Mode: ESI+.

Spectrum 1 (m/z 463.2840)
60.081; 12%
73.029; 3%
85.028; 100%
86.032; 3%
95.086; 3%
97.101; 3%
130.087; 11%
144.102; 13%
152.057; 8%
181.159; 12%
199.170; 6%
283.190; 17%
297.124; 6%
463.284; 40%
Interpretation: Low-mass fragments fit 144.102 C7H14NO2+, 130.087 C6H12NO2+, 85.028 C4H5O2+, 60.081 C3H10N+. Commonly read as 85.028 (the acylcarnitine marker), though other structures fit. Tentative formulas, best first: C22H43N2O6S+, score 0.17. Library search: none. It comes off at 212 s.

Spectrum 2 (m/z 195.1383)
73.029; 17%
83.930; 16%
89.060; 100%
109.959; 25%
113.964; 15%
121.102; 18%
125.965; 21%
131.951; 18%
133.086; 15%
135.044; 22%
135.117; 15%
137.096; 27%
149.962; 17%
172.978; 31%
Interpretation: C12H19O2+; most likely C12H18O2 as [M+H]+. No structure assigned. It comes off at 219 s.

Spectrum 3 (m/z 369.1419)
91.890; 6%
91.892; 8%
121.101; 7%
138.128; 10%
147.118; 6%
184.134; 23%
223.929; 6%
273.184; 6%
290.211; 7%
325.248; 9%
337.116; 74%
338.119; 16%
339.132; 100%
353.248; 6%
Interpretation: Precursor loses CH2O to 339.132, CH4O to 337.116. Low-mass fragments fit 138.128 C9H16N+, 121.101 C9H13+. Tentative formulas, best first: C18H22N2NaO5+, score 0.11. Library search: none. It comes off at 219 s.

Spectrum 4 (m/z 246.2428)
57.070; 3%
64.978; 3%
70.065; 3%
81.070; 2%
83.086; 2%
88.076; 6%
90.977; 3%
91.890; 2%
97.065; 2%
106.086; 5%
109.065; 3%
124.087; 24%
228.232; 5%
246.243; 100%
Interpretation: The ion is C14H32NO2+. It comes off at 225 s.

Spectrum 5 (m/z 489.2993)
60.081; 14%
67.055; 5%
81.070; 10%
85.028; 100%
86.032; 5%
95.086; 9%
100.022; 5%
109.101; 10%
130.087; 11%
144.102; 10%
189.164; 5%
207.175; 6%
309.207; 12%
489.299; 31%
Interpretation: Low-mass fragments fit 144.102 C7H14NO2+, 130.087 C6H12NO2+, 109.101 C8H13+, 95.086 C7H11+, 85.028 C4H5O2+, 81.070 C6H9+, 60.081 C3H10N+. Commonly read as 85.028 (the acylcarnitine marker), though other structures fit. Tentative formulas, best first: C24H45N2O6S+, score 0.37. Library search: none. It comes off at 223 s.

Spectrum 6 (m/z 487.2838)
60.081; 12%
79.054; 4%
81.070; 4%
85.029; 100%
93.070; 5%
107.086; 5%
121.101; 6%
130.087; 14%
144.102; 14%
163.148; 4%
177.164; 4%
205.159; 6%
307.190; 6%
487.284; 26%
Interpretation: Tentative formulas, best first: C24H43N2O6S+, score 0.62. Under C24H43N2O6S+: main product ions: 307.190 C18H27O4+, 205.159 C14H21O+, 177.164 C13H21+, 163.148 C12H19+, 144.102 C7H14NO2+, 130.087 C6H12NO2+, 121.101 C9H13+, 107.086 C8H11+, 93.070 C7H9+, 85.029 C4H5O2+, 81.070 C6H9+, 79.054 C6H7+, 60.081 C3H10N+. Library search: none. It comes off at 215 s.

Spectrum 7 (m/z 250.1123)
62.012; 3%
69.070; 17% <C5H9+>
81.070; 3%
86.096; 5% <C5H12N+>
95.085; 6% <C7H11+>
120.069; 3%
134.046; 4% <C5H4N5+>
138.819; 3%
175.111; 4%
182.050; 100% <C6H8N5S+>
183.053; 7%
194.050; 16% <C7H8N5S+>
206.163; 3%
250.112; 64% <C11H16N5S+ precursor>
Interpretation: [M+H]+ of C11H15N5S; best candidate, uncertain: N-(3-methylbut-2-enyl)-2-methylsulfanyl-7H-purin-6-amine, CSc1nc(NCC=C(C)C)c2[nH]cnc2n1. It comes off at 226 s.
Possible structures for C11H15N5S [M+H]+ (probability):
- N-(3-methylbut-2-enyl)-2-methylsulfanyl-7H-purin-6-amine, CSc1nc(NCC=C(C)C)c2[nH]cnc2n1, p=0.60
- not listed, p=0.40

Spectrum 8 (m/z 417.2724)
67.055; 3% <C5H7+>
69.070; 2% <C5H9+>
81.070; 3% <C6H9+>
95.086; 3% <C7H11+>
109.101; 4% <C8H13+>
122.027; 6%
132.012; 3%
155.107; 6% <C9H15O2+>
173.117; 8% <C9H17O3+>
279.232; 4% <C18H31O2+>
302.142; 11%
303.145; 3%
399.261; 2% <C22H36N2NaO3+>
417.272; 100% <C22H38N2NaO4+ precursor>
Interpretation: C22H38N2NaO4+; most likely C22H38N2O4 as [M+Na]+. No structure assigned. This ion alone may not settle the call. It comes off at 232 s.

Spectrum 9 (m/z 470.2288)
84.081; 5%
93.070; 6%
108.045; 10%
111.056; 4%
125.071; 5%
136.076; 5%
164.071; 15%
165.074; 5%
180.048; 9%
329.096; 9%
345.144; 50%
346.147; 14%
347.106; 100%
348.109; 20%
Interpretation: Tentative composition C25H32N3O6+. This ion alone may not settle the call. Much of the strong signal is not assigned to this ion. It comes off at 216 s.

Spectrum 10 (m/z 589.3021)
239.118; 15% <C15H15N2O+>
299.139; 19% <C17H19N2O3+>
333.183; 24% <C21H23N3O+•>
343.165; 44% <C19H23N2O4+>
346.191; 54% <C22H24N3O+>
347.195; 19%
348.207; 52% <C22H26N3O+>
392.196; 14%
406.212; 27%
421.236; 15% <C25H31N3O3+•>
464.218; 100% <C26H30N3O5+>
465.224; 57%
466.232; 30%
589.303; 15% <C33H41N4O6+ precursor>
Interpretation: C33H41N4O6+; most likely C33H40N4O6 as [M+H]+. No structure assigned. It comes off at 224 s.
Possible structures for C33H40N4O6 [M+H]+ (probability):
- CC=C1C(=CC2=NC(=Cc3[nH]c(CC4NC(=O)C(CC)=C4C)c(C)c3CCC(=O)O)C(CCC(=O)O)=C2C)NC(=O)C1C (in silico), p=0.13
- not listed, p=0.87

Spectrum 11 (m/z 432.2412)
81.070; 13% <C6H9+>
91.891; 9%
100.022; 19% <C4H6NS+>
121.102; 8% <C9H13+>
144.045; 43% <C9H6NO+>
146.027; 100% <C5H8NO2S+>
166.087; 10% <C9H12NO2+>
228.105; 16% <C11H18NO2S+>
244.137; 12% <C12H22NO2S+>
277.216; 12% <C18H29O2+>
293.211; 25% <C18H29O3+>
309.124; 13%
414.230; 15% <C21H36NO5S+>
432.242; 9% <C21H38NO6S+ precursor>
Interpretation: C21H38NO6S+; most likely C21H37NO6S as [M+H]+. No structure assigned. It comes off at 229 s.

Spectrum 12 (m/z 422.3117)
67.055; 53% <C5H7+>
81.070; 75% <C6H9+>
95.086; 42% <C7H11+>
97.101; 39% <C7H13+>
99.080; 40% <C6H11O+>
123.117; 46% <C9H15+>
125.096; 49% <C8H13O+>
159.117; 41% <C12H15+>
173.117; 47% <C9H17O3+>
177.128; 37% <C12H17O+>
189.113; 58% <C9H17O4+>
195.138; 79% <C12H19O2+>
277.216; 100% <C18H29O2+>
351.232; 59%
Interpretation: Probably MG 18:1;O3, C21H40O7, as [M+NH4]+. It comes off at 227 s.

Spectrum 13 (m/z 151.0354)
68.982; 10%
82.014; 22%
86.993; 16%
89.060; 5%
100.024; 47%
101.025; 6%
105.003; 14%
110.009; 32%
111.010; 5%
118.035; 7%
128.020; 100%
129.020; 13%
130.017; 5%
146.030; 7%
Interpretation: Likely magnesium adduct ion: MgC5H7N2O2+. It comes off at 227 s.

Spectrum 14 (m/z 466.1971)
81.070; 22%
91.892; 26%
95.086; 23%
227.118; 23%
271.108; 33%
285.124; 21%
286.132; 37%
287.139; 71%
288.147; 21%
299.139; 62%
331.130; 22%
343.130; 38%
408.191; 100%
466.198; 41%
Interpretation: Tentative formulas, best first: C25H28N3O6+, score 0.60. The first would be C25H27N3O6 as [M+H]+. Under C25H28N3O6+: main product ions: 408.191 C23H26N3O4+, 343.130 C18H19N2O5+, 331.130 C17H19N2O5+, 299.139 C17H19N2O3+, 287.139 C16H19N2O3+, 285.124 C16H17N2O3+, 271.108 C15H15N2O3+, 227.118 C14H15N2O+, 95.086 C7H11+, 81.070 C6H9+. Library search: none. It comes off at 232 s.

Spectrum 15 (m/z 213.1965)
55.055; 7% <C4H7+>
61.040; 14%
69.070; 9% <C5H9+>
73.040; 100% <C2H5N2O+>
83.086; 16% <C6H11+>
88.076; 15% <C4H10NO+>
95.086; 11% <C7H11+>
97.101; 23% <C7H13+>
109.101; 7% <C8H13+>
121.101; 11% <C9H13+>
137.097; 10%
153.070; 7%
195.138; 9%
213.196; 94% <C12H25N2O+ precursor>
Interpretation: C12H25N2O+; most likely C12H24N2O as [M+H]+. No structure assigned. It comes off at 221 s.

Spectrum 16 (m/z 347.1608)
85.028; 15% <C4H5O2+>
227.118; 11% <C14H15N2O+>
238.085; 8%
240.089; 7%
255.113; 100% <C15H15N2O2+>
256.116; 13%
266.081; 7% <C16H12NO3+>
268.084; 12% <C15H12N2O3+•>
277.216; 9%
282.242; 6%
283.108; 59% <C16H15N2O3+>
284.111; 13%
295.227; 10%
315.134; 32% <C17H19N2O4+>
Interpretation: Tentative composition C18H23N2O5+. A better scan would help confirm this. It comes off at 217 s.

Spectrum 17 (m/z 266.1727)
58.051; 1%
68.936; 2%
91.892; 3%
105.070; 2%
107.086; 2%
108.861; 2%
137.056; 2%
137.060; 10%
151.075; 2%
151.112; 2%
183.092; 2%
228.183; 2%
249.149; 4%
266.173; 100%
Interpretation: The ion is C13H25NNaO3+. This ion alone may not settle the call. It comes off at 230 s.

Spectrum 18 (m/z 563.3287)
73.029; 11% <C3H5O2+>
87.044; 7% <C4H7O2+>
89.060; 18%
91.890; 6%
91.892; 6%
95.085; 5% <C7H11+>
133.086; 10%
266.307; 6%
401.278; 14% <C22H38N2NaO3+>
402.282; 8% <C19H41NNaO6+>
443.288; 100% <C24H40N2NaO4+>
444.291; 31%
546.899; 5%
563.331; 27% <C28H48N2NaO8+ precursor>
Interpretation: C28H48N2NaO8+; most likely C28H48N2O8 as [M+Na]+. No structure assigned. A better scan would help confirm this. It comes off at 229 s.

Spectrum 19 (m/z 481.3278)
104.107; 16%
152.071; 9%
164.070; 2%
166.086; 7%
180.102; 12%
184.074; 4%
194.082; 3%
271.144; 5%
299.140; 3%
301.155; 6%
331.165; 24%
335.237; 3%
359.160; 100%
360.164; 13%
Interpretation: Tentative composition C26H45N2O6+. A better scan would help confirm this. Much of the strong signal is not assigned to this ion. It comes off at 223 s.

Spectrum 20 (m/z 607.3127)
122.060; 5% <C7H8NO+>
124.076; 7% <C7H10NO+>
164.071; 9% <C9H10NO2+>
180.102; 100% <C10H14NO2+>
181.105; 9%
182.081; 8% <C9H12NO3+>
287.139; 6% <C16H19N2O3+>
301.155; 22% <C17H21N2O3+>
302.158; 4%
303.171; 24% <C17H23N2O3+>
304.174; 5%
317.149; 4%
482.228; 2%
484.244; 5% <C26H34N3O6+>
Interpretation: C33H43N4O7+; most likely C33H42N4O7 as [M+H]+. No structure assigned. It comes off at 224 s.

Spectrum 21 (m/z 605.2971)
124.076; 9% <C7H10NO+>
180.102; 100% <C10H14NO2+>
181.106; 11%
243.113; 4%
255.113; 7% <C15H15N2O2+>
285.123; 12% <C16H17N2O3+>
287.140; 4% <C16H19N2O3+>
301.119; 10% <C16H17N2O4+>
301.155; 10% <C17H21N2O3+>
302.158; 3%
303.134; 4% <C16H19N2O4+>
303.170; 26% <C17H23N2O3+>
305.150; 5% <C16H21N2O4+>
480.213; 10% <C26H30N3O6+>
Interpretation: C33H41N4O7+; most likely C33H40N4O7 as [M+H]+. No structure assigned. Likely class: Tetrapyrroles and derivatives. It comes off at 230 s.

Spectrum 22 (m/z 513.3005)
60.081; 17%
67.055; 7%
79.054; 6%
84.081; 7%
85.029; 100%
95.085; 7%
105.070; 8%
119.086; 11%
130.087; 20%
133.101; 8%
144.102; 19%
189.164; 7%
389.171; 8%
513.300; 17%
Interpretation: Low-mass fragments fit 144.102 C7H14NO2+, 133.101 C10H13+, 130.087 C6H12NO2+, 119.086 C9H11+, 105.070 C8H9+, 95.085 C7H11+, 85.029 C4H5O2+, 84.081 C5H10N+, 79.054 C6H7+, 67.055 C5H7+, 60.081 C3H10N+. Commonly read as 85.029 (the acylcarnitine marker), though other structures fit. Formula: undetermined. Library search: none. It comes off at 224 s.

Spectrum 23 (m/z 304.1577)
67.055; 25% <C5H7+>
69.070; 11% <C5H9+>
81.070; 40% <C6H9+>
90.977; 11%
95.086; 58% <C7H11+>
109.101; 50% <C8H13+>
121.101; 18% <C9H13+>
124.076; 25% <C7H10NO+>
180.102; 100% <C10H14NO2+>
181.105; 23%
215.180; 10%
230.121; 17% <C11H20NO2S+>
233.190; 15%
251.201; 66%
Interpretation: C14H26NO4S+; most likely C14H25NO4S as [M+H]+. No structure assigned. It comes off at 205 s.

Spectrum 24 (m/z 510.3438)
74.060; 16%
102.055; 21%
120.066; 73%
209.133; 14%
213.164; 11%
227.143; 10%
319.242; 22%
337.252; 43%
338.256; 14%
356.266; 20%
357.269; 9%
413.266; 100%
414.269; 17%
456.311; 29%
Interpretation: The ion is C28H48NO7+. It comes off at 233 s.

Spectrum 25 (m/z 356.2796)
62.060; 100% <C2H8NO+>
81.070; 9% <C6H9+>
84.081; 73% <C5H10N+>
85.029; 16% <C4H5O2+>
90.977; 11%
119.086; 9% <C9H11+>
129.102; 13%
130.087; 29% <C6H12NO2+>
198.149; 51% <C11H20NO2+>
199.133; 9% <C11H19O3+>
216.159; 37% <C11H22NO3+>
238.180; 10% <C14H24NO2+>
320.259; 34% <C20H34NO2+>
338.269; 12% <C20H36NO3+>
Interpretation: A weak lead: NAE 18:2;O2, C20H37NO4, [M+H]+. It comes off at 208 s.

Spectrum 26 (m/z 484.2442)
81.070; 5% <C6H9+>
109.101; 4% <C8H13+>
131.086; 5% <C10H11+>
133.101; 5% <C10H13+>
135.117; 5% <C10H15+>
152.071; 8% <C8H10NO2+>
166.087; 12% <C9H12NO2+>
180.102; 15% <C10H14NO2+>
271.145; 5% <C16H19N2O2+>
303.170; 9% <C17H23N2O3+>
331.165; 20% <C18H23N2O4+>
353.247; 7% <C24H33O2+>
359.160; 100% <C19H23N2O5+>
360.164; 30%
Interpretation: C26H34N3O6+; most likely C26H33N3O6 as [M+H]+. No structure assigned. It comes off at 225 s.

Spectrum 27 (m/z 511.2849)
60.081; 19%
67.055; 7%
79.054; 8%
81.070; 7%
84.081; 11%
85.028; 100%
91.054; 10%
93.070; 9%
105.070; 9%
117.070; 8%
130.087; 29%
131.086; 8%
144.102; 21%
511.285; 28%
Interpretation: Low-mass fragments fit 144.102 C7H14NO2+, 131.086 C10H11+, 130.087 C6H12NO2+, 117.070 C9H9+, 105.070 C8H9+, 93.070 C7H9+, 91.054 C7H7+, 85.028 C4H5O2+, 84.081 C5H10N+, 81.070 C6H9+, 79.054 C6H7+, 67.055 C5H7+, 60.081 C3H10N+. Commonly read as 85.028 (the acylcarnitine marker), though other structures fit. Tentative formulas, best first: C22H43N2O11+, score 0.09. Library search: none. It comes off at 215 s.

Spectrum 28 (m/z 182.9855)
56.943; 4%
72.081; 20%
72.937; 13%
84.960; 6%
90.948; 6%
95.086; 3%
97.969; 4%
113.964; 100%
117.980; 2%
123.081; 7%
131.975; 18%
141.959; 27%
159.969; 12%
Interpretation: Reads as inorganic or metal-containing ion. It comes off at 214 s.

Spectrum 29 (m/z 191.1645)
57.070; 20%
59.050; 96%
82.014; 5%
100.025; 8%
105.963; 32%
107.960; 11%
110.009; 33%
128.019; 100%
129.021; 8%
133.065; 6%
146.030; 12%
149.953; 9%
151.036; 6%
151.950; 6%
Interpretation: C10H23O3+; most likely C10H22O3 as [M+H]+. No structure assigned. Much of the strong signal is not assigned to this ion. It comes off at 220 s.

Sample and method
Sample origin: Homo sapiens
Instrument: Q Exactive
Study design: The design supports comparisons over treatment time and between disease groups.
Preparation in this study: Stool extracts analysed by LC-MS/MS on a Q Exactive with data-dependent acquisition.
Time: week 0
Clinical group: inflammatory bowel disease
Material: feces
Project: Untargeted Metabolomics Samples UCSD
Repository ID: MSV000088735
